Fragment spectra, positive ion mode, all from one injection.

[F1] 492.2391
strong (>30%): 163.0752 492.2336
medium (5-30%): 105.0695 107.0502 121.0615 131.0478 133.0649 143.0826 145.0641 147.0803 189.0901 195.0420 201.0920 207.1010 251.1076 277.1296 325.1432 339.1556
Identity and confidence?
By mass alone: 107.0502 C7H7O+, 105.0695 C8H9+. tR 433 s.

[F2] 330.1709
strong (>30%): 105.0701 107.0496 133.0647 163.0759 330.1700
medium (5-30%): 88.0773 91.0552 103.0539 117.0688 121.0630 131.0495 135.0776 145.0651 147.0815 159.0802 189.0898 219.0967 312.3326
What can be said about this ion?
Tentatively c1cc(OCC2CO2)ccc1Cc1ccc(OCC2CO2)cc1 or a related isomer (C19H20O4, [M+NH4]+). (p = 0.55). tR 434 s.
Structure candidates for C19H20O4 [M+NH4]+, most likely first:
  30% c1cc(OCC2CO2)ccc1Cc1ccc(OCC2CO2)cc1
  12% c1ccc(OCC2CO2)c(Cc2ccccc2OCC2CO2)c1
  7% c1ccc(OCC2CO2)c(Cc2ccc(OCC3CO3)cc2)c1
  51% not listed
Peaks:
  m/z 330.1700 C19H24NO4+ (precursor)
  m/z 189.0898 C12H13O2+ loss of C7H11NO2
  m/z 163.0759 C10H11O2+ loss of C9H13NO2
  m/z 159.0802 C11H11O+ loss of C8H13NO3
  m/z 147.0815 C10H11O+ loss of C9H13NO3
  m/z 145.0651 C10H9O+ loss of C9H15NO3
  m/z 133.0647 C9H9O+ loss of C10H15NO3
  m/z 131.0495 C9H7O+ loss of C10H17NO3
  m/z 117.0688 C9H9+
  m/z 107.0496 C7H7O+
  m/z 105.0701 C8H9+
  m/z 103.0539 C8H7+
  m/z 91.0552 C7H7+

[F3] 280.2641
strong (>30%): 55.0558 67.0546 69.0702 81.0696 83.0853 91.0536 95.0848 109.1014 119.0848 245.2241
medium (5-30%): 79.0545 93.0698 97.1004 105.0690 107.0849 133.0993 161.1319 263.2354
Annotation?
A weak lead: FA 18:2 amide, C18H33NO, [M+H]+. (p = 0.65). tR 436 s.
Peaks:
  m/z 263.2354 C18H31O+ loss of NH3
  m/z 119.0848 C9H11+ loss of C9H23NO
  m/z 109.1014 C8H13+ loss of C10H21NO
  m/z 107.0849 C8H11+ loss of C10H23NO
  m/z 105.0690 C8H9+ loss of C10H25NO
  m/z 97.1004 C7H13+ loss of C11H21NO
  m/z 95.0848 C7H11+ loss of C11H23NO
  m/z 93.0698 C7H9+ loss of C11H25NO
  m/z 91.0536 C7H7+ loss of C11H27NO
  m/z 83.0853 C6H11+ loss of C12H23NO
  m/z 81.0696 C6H9+ loss of C12H25NO
  m/z 79.0545 C6H7+
  m/z 69.0702 C5H9+
  m/z 67.0546 C5H7+

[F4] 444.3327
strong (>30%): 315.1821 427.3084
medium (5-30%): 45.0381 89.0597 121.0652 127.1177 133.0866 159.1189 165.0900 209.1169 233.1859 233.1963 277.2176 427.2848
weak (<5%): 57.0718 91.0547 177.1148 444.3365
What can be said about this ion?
Likely CC(C)(C)CC(C)(C)c1ccc(OCCOCCOCCOCCOCCO)cc1 (C24H42O6, [M+NH4]+). (p = 0.72). tR 436 s.
Structure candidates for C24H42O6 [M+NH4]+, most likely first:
  72% CC(C)(C)CC(C)(C)c1ccc(OCCOCCOCCOCCOCCO)cc1
  5% CCCCCC(C)(C)c1ccc(OCCOCCOCCOCCOCCO)cc1
  23% not listed
Peaks:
  m/z 444.3365 C24H46NO6+ (precursor)
  m/z 427.3084 C24H43O6+ loss of NH3
  m/z 315.1821 C16H27O6+ (*c1ccc(OCCOCCOCCOCCOCCO)cc1)
  m/z 209.1169 C12H17O3+
  m/z 165.0900 C10H13O2+
  m/z 121.0652 C8H9O+

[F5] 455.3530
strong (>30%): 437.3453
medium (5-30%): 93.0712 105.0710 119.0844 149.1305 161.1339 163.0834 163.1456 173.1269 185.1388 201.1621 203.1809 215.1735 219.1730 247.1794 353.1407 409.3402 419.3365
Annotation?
Composition C30H47O3+; not identified further. This scan alone may not settle the call. tR 437 s.

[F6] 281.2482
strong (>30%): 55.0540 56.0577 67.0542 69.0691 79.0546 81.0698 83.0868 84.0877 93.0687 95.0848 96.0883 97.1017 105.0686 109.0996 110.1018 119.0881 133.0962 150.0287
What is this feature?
Composition C18H33O2+; not identified further. tR 438 s.

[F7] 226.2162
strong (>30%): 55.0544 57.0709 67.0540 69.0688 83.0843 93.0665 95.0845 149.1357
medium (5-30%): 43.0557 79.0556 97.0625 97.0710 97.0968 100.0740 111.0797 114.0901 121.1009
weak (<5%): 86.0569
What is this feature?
Composition C14H28NO+; not identified further. This scan alone may not settle the call. (p = 0.97). tR 439 s.
Peaks:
  m/z 121.1009 C9H13+ loss of C5H15NO
  m/z 111.0797 C7H11O+ loss of C7H17N
  m/z 95.0845 C7H11+ loss of C7H17NO
  m/z 69.0688 C5H9+ loss of C9H19NO
  m/z 67.0540 C5H7+ loss of C9H21NO
  m/z 57.0709 C4H9+ loss of C10H19NO
  m/z 55.0544 C4H7+ loss of C10H21NO

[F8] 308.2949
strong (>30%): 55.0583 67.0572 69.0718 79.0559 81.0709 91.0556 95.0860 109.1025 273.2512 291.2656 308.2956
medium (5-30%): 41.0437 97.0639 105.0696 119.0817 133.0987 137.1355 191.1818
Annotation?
Composition C20H38NO+; not identified further. Some main peaks are unassigned, so the spectrum may be mixed. tR 439 s.

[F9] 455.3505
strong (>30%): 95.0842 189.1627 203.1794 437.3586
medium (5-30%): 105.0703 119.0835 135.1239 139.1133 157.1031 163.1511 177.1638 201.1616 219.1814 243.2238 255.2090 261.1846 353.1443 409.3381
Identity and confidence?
Composition C30H47O3+; not identified further. tR 439 s.

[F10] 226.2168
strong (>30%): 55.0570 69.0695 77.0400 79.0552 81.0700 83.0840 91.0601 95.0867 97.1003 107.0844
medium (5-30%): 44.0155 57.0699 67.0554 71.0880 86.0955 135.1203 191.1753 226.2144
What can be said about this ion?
Composition C14H28NO+; not identified further. This scan alone may not settle the call. tR 440 s.

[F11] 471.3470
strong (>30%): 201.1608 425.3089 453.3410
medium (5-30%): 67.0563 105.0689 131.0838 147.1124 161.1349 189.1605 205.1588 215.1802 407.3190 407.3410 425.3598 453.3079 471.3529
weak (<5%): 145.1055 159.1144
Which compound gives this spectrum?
Ion formula probably C30H47O4+. This ion alone may not settle the call. tR 440 s.

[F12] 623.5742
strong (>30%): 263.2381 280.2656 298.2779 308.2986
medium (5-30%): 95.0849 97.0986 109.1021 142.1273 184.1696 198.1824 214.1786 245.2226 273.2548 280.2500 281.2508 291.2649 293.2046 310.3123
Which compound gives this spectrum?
By mass alone: 109.1021 C8H13+, 95.0849 C7H11+. tR 441 s.

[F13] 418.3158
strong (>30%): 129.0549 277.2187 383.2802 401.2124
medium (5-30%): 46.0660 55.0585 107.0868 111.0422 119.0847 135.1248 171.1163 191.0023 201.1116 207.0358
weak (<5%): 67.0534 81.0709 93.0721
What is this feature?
Neutral losses: H2O + NH3 to 383.2802. By mass alone: 46.0660 C2H8N+. tR 442 s.

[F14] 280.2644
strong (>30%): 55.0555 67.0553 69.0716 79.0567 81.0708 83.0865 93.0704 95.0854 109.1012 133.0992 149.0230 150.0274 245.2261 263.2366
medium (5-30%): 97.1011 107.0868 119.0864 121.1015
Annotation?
A weak lead: FA 18:2 amide, C18H33NO, [M+H]+. (p = 0.65). tR 442 s.
Peaks:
  m/z 263.2366 C18H31O+ loss of NH3
  m/z 245.2261 C18H29+ loss of H2O + NH3
  m/z 121.1015 C9H13+ loss of C9H21NO
  m/z 119.0864 C9H11+ loss of C9H23NO
  m/z 109.1012 C8H13+ loss of C10H21NO
  m/z 97.1011 C7H13+ loss of C11H21NO
  m/z 95.0854 C7H11+ loss of C11H23NO
  m/z 93.0704 C7H9+ loss of C11H25NO
  m/z 83.0865 C6H11+ loss of C12H23NO
  m/z 81.0708 C6H9+ loss of C12H25NO
  m/z 67.0553 C5H7+

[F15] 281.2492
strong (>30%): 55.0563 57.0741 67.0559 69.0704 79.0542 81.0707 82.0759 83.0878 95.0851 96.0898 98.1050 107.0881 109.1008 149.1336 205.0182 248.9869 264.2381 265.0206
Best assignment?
Ion formula probably C18H33O2+. Some main peaks are unassigned, so the spectrum may be mixed. tR 442 s.

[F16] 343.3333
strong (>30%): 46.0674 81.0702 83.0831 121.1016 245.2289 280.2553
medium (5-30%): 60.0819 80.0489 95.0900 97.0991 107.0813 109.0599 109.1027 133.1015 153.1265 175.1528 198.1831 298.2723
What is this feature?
By mass alone: 133.1015 C10H13+, 121.1016 C9H13+, 107.0813 C3H11N2O2+, 81.0702 C6H9+, 80.0489 C5H6N+, 60.0819 C3H10N+. tR 442 s.

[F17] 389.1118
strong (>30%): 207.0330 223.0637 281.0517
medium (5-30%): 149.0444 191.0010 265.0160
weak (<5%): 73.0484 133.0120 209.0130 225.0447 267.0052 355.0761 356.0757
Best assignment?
Likely siloxane background ion. (p = 0.95). tR 443 s.

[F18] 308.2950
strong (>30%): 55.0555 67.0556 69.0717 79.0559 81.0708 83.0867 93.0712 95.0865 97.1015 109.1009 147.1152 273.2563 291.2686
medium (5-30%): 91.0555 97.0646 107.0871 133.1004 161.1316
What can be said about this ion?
Neutral losses: NH3 to 291.2686. Ranked ion formulas (unconfirmed): C20H38NO+ 0.85. If right, neutral C20H37NO, [M+H]+. Assuming C20H38NO+: main product ions: 291.2686 C20H35O+, 273.2563 C20H33+, 161.1316 C12H17+, 133.1004 C10H13+, 109.1009 C8H13+, 97.1015 C7H13+, 97.0646 C6H9O+, 95.0865 C7H11+, 83.0867 C6H11+, 81.0708 C6H9+. tR 443 s.

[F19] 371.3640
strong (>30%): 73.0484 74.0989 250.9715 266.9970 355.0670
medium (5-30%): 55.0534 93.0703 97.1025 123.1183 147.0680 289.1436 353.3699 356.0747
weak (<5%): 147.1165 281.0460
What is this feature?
Likely siloxane background ion. (p = 0.95). tR 445 s.

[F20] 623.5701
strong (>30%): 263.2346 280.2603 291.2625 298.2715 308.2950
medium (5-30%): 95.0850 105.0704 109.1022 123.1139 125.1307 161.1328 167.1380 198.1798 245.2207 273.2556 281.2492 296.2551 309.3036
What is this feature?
By mass alone: 161.1328 C12H17+, 109.1022 C8H13+, 105.0704 C8H9+, 95.0850 C7H11+. tR 445 s.

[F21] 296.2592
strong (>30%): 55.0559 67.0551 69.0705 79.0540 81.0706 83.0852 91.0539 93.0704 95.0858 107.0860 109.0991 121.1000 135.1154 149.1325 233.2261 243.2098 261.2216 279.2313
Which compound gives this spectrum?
Composition C18H34NO2+; not identified further. (p = 0.98). tR 448 s.
Peaks:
  m/z 279.2313 C18H31O2+ loss of NH3
  m/z 261.2216 C18H29O+ loss of H2O + NH3
  m/z 243.2098 C18H27+ loss of 2 H2O + NH3
  m/z 233.2261 C17H29+ loss of CH5NO2
  m/z 149.1325 C11H17+ loss of C7H17NO2
  m/z 107.0860 C8H11+ loss of C10H23NO2
  m/z 95.0858 C7H11+
  m/z 93.0704 C7H9+
  m/z 91.0539 C7H7+
  m/z 83.0852 C6H11+
  m/z 81.0706 C6H9+
  m/z 79.0540 C6H7+
  m/z 69.0705 C5H9+
  m/z 67.0551 C5H7+

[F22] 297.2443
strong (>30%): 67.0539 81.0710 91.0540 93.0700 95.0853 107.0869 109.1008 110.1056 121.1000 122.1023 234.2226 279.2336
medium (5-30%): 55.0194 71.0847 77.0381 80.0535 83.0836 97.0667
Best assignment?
Ion formula probably C18H33O3+. (p = 0.87). tR 448 s.
Peaks:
  m/z 279.2336 C18H31O2+ loss of H2O
  m/z 109.1008 C8H13+ loss of C10H20O3
  m/z 95.0853 C7H11+
  m/z 93.0700 C7H9+
  m/z 91.0540 C7H7+
  m/z 81.0710 C6H9+
  m/z 77.0381 C6H5+
  m/z 71.0847 C5H11+
  m/z 67.0539 C5H7+

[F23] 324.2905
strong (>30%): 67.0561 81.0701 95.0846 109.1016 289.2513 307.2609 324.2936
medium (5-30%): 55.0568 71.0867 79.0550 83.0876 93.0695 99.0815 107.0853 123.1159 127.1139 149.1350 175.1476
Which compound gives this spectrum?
Composition C20H38NO2+; not identified further. (p = 1.00). tR 449 s.
Peaks:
  m/z 324.2936 C20H38NO2+ (precursor)
  m/z 289.2513 C20H33O+ loss of H2O + NH3
  m/z 175.1476 C13H19+ loss of C7H19NO2
  m/z 123.1159 C9H15+
  m/z 109.1016 C8H13+
  m/z 107.0853 C8H11+
  m/z 99.0815 C6H11O+
  m/z 95.0846 C7H11+
  m/z 93.0695 C7H9+
  m/z 81.0701 C6H9+
  m/z 79.0550 C6H7+

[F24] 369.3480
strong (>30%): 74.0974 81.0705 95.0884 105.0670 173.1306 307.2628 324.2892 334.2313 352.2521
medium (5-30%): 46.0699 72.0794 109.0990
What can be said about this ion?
Ion formula probably C22H45N2O2+. This scan alone may not settle the call. tR 449 s.

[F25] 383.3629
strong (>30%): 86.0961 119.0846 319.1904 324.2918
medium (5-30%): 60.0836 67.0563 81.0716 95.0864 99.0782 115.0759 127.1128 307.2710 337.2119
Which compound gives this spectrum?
By mass alone: 127.1128 C8H15O+, 115.0759 C6H11O2+, 95.0864 C7H11+, 86.0961 C5H12N+. Commonly read as 86.0961 (leucine or isoleucine immonium), though other structures fit. tR 449 s.

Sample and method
Source given for the study: unidentified soil organisms
Instrument: TripleTOF 5600
Study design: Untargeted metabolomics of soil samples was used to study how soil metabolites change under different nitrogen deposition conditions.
Material: soil
Method: positive mode, TripleTOF 5600
Study: Nitrogen deposition soil samples
MassIVE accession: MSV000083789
